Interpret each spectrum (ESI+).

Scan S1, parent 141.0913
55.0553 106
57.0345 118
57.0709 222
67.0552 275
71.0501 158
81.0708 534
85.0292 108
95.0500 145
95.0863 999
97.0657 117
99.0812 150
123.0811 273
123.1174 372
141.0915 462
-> C8H13O2+; most likely C8H12O2 as [M+H]+. No structure assigned. Observed at 15.5 min.
Peak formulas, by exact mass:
- 141.0915 = C8H13O2+ precursor
- 123.0811 = C8H11O+ (loss of H2O)
- 99.0812 = C6H11O+ (loss of C2H2O)
- 97.0657 = C6H9O+ (loss of C2H4O)
- 95.0863 = C7H11+ (loss of CH2O2)
- 95.0500 = C6H7O+ (loss of C2H6O)
- 85.0292 = C4H5O2+ (loss of C4H8)
- 81.0708 = C6H9+ (loss of C2H4O2)
- 71.0501 = C4H7O+ (loss of C4H6O)
- 67.0552 = C5H7+ (loss of C3H6O2)
- 57.0709 = C4H9+ (loss of C4H4O2)
- 57.0345 = C3H5O+ (loss of C5H8O)
- 55.0553 = C4H7+ (loss of C4H6O2)

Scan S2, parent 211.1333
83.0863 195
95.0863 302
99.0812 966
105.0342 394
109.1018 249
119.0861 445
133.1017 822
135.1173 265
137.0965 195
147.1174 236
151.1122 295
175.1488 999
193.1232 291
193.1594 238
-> Ion formula C12H19O3+; adduct and structure open. Observed at 15.3 min.
Peak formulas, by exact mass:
- 193.1232 = C12H17O2+ (loss of H2O)
- 151.1122 = C10H15O+ (loss of C2H4O2)
- 147.1174 = C11H15+ (loss of CH2O2 + H2O)
- 137.0965 = C9H13O+ (loss of C3H6O2)
- 135.1173 = C10H15+ (loss of C2H4O3)
- 133.1017 = C10H13+ (loss of C2H6O3)
- 119.0861 = C9H11+ (loss of C3H8O3)
- 109.1018 = C8H13+
- 105.0342 = C7H5O+
- 99.0812 = C6H11O+
- 95.0863 = C7H11+
- 83.0863 = C6H11+

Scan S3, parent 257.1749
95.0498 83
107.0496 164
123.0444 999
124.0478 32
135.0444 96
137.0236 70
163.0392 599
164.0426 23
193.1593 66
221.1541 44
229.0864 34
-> Best ion formula, uncertain: C14H25O4+. Observed at 15.3 min.
Peak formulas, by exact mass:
- 221.1541 = C14H21O2+ (loss of 2 H2O)
- 193.1593 = C13H21O+ (loss of CH2O2 + H2O)
- 135.0444 = C8H7O2+
- 123.0444 = C7H7O2+
- 107.0496 = C7H7O+
- 95.0498 = C6H7O+

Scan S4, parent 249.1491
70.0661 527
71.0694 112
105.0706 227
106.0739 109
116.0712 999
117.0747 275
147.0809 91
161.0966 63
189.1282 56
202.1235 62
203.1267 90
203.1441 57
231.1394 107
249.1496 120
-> Mass differences fit H2O to 231.1394. Small ions: 105.0706 C8H9+, 70.0661 C4H8N+. Observed at 15.5 min.

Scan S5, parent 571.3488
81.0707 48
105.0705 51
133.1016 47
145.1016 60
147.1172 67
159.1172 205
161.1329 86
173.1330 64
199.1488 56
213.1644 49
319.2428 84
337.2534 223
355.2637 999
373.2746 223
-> C30H51O10+; most likely C30H50O10 as [M+H]+. No structure assigned. Some main peaks are unassigned, so the spectrum may be mixed. Observed at 15.3 min.

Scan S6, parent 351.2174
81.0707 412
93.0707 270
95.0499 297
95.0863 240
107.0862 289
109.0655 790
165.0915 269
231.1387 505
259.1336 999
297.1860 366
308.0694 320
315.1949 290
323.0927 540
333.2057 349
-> C20H31O5+; most likely C20H30O5 as [M+H]+. No structure assigned. Observed at 15.3 min.
Peak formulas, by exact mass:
- 297.1860 = C20H25O2+ (loss of 3 H2O)
- 231.1387 = C15H19O2+
- 165.0915 = C10H13O2+
- 109.0655 = C7H9O+
- 107.0862 = C8H11+
- 95.0863 = C7H11+
- 95.0499 = C6H7O+
- 93.0707 = C7H9+
- 81.0707 = C6H9+

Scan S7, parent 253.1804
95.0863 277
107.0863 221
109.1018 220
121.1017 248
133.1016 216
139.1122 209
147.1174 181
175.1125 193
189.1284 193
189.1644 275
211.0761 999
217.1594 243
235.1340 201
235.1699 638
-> C15H25O3+; most likely C15H24O3 as [M+H]+. No structure assigned. Observed at 15.4 min.
Peak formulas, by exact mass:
- 235.1699 = C15H23O2+ (loss of H2O)
- 217.1594 = C15H21O+ (loss of 2 H2O)
- 189.1644 = C14H21+ (loss of CH2O2 + H2O)
- 189.1284 = C13H17O+ (loss of C2H8O2)
- 175.1125 = C12H15O+ (loss of C3H10O2)
- 147.1174 = C11H15+
- 139.1122 = C9H15O+
- 133.1016 = C10H13+
- 121.1017 = C9H13+
- 109.1018 = C8H13+
- 107.0863 = C8H11+
- 95.0863 = C7H11+

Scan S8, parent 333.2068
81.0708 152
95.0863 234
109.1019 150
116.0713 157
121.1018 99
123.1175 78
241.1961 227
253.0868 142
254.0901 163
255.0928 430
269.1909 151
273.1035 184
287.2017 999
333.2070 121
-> C20H29O4+; most likely C20H28O4 as [M+H]+. No structure assigned. Observed at 15.4 min.
Chance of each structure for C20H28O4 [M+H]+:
- Gibberellin A12, C=C1CC23CC1CCC2C1(C)CCCC(C)(C(=O)O)C1C3C(=O)O (0.09)
- pinusolidic acid, C=C1CCC2C(C)(C(=O)O)CCCC2(C)C1CCC1=CCOC1=O (0.03)
- not listed (0.88)
Peak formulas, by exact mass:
- 333.2070 = C20H29O4+ precursor
- 287.2017 = C19H27O2+ (loss of CH2O2)
- 269.1909 = C19H25O+ (loss of CH2O2 + H2O)
- 241.1961 = C18H25+ (loss of C2H4O4)
- 123.1175 = C9H15+
- 121.1018 = C9H13+
- 109.1019 = C8H13+
- 95.0863 = C7H11+
- 81.0708 = C6H9+

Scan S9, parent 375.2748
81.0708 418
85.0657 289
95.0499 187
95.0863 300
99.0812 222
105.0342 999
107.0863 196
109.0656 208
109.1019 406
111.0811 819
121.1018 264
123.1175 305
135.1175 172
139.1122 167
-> Best ion formula, uncertain: C20H39O6+. Observed at 15.4 min.
Peak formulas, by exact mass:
- 139.1122 = C9H15O+
- 135.1175 = C10H15+
- 123.1175 = C9H15+
- 121.1018 = C9H13+
- 111.0811 = C7H11O+
- 109.1019 = C8H13+
- 109.0656 = C7H9O+
- 107.0863 = C8H11+
- 105.0342 = C7H5O+
- 99.0812 = C6H11O+
- 95.0863 = C7H11+
- 95.0499 = C6H7O+
- 85.0657 = C5H9O+
- 81.0708 = C6H9+

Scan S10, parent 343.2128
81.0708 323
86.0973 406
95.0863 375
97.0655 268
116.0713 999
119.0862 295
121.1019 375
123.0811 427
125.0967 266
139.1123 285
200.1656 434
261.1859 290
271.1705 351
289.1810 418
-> Mass differences fit 3 H2O to 289.1810. Small ions: 139.1123 C9H15O+, 125.0967 C8H13O+, 123.0811 C8H11O+, 121.1019 C9H13+, 119.0862 C9H11+, 116.0713 C5H10NO2+, 97.0655 C6H9O+, 95.0863 C7H11+, 86.0973 C5H12N+, 81.0708 C6H9+. Tentative formulas, best first: C19H27N4O2+ 0.09. Observed at 15.5 min.

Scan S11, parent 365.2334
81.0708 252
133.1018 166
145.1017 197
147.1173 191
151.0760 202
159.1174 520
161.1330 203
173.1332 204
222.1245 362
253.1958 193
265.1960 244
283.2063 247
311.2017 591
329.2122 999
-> C21H33O5+; most likely C21H32O5 as [M+H]+. No structure assigned. Class: Steroids and steroid derivatives. Observed at 15.4 min.
Chance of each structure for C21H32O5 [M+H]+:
- 3a,11b,21-Trihydroxy-20-oxo-5b-pregnan-18-al, CC12CCC(O)CC1CCC1C2C(O)CC2(C=O)C(C(=O)CO)CCC12 (0.11)
- Tetrahydrocortisone, CC12CCC(O)CC1CCC1C2C(=O)CC2(C)C1CCC2(O)C(=O)CO (0.04)
- not listed (0.85)
Peak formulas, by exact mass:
- 329.2122 = C21H29O3+ (loss of 2 H2O)
- 311.2017 = C21H27O2+ (loss of 3 H2O)
- 283.2063 = C20H27O+ (loss of CH6O4)
- 265.1960 = C20H25+
- 253.1958 = C19H25+
- 173.1332 = C13H17+
- 161.1330 = C12H17+
- 159.1174 = C12H15+
- 151.0760 = C9H11O2+
- 147.1173 = C11H15+
- 145.1017 = C11H13+
- 133.1018 = C10H13+
- 81.0708 = C6H9+

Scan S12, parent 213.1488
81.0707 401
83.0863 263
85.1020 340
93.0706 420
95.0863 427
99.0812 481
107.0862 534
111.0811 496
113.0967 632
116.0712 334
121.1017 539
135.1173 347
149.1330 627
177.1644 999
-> Mass differences fit CH2O2 + H2O to 149.1330. Small ions: 149.1330 C11H17+, 135.1173 C10H15+, 121.1017 C9H13+, 113.0967 C7H13O+, 111.0811 C7H11O+, 107.0862 C8H11+, 99.0812 C6H11O+, 95.0863 C7H11+, 93.0706 C7H9+, 85.1020 C6H13+, 83.0863 C6H11+, 81.0707 C6H9+. Observed at 15.3 min.

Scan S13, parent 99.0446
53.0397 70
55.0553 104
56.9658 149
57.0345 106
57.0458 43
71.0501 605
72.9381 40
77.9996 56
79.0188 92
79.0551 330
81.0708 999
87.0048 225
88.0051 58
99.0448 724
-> Best ion formula, uncertain: C5H7O2+. Observed at 15.3 min.

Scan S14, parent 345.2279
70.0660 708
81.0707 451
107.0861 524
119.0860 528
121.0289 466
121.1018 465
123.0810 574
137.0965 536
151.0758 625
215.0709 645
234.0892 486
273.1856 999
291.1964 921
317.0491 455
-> Mass differences fit 3 H2O to 291.1964. Small ions: 123.0810 C8H11O+, 121.1018 C9H13+, 119.0860 C9H11+, 107.0861 C8H11+, 81.0707 C6H9+, 70.0660 C4H8N+. Observed at 15.4 min.

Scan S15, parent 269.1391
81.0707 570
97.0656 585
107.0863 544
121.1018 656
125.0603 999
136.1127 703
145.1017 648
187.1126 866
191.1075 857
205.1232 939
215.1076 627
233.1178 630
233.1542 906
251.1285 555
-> C14H21O5+; most likely C14H20O5 as [M+H]+. No structure assigned. Observed at 15.4 min.
Peak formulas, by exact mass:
- 251.1285 = C14H19O4+ (loss of H2O)
- 233.1178 = C14H17O3+ (loss of 2 H2O)
- 215.1076 = C14H15O2+ (loss of 3 H2O)
- 205.1232 = C13H17O2+ (loss of CH2O2 + H2O)
- 191.1075 = C12H15O2+ (loss of C2H6O3)
- 187.1126 = C13H15O+ (loss of CH6O4)
- 145.1017 = C11H13+
- 125.0603 = C7H9O2+
- 121.1018 = C9H13+
- 107.0863 = C8H11+
- 97.0656 = C6H9O+
- 81.0707 = C6H9+

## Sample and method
Source given for the study: C57BL/6
Mass spectrometer: Q-Exactive
Study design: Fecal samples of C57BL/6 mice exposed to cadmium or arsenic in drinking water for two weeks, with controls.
Run details: method: nanoLC Q-Exactive positive DDA
Project: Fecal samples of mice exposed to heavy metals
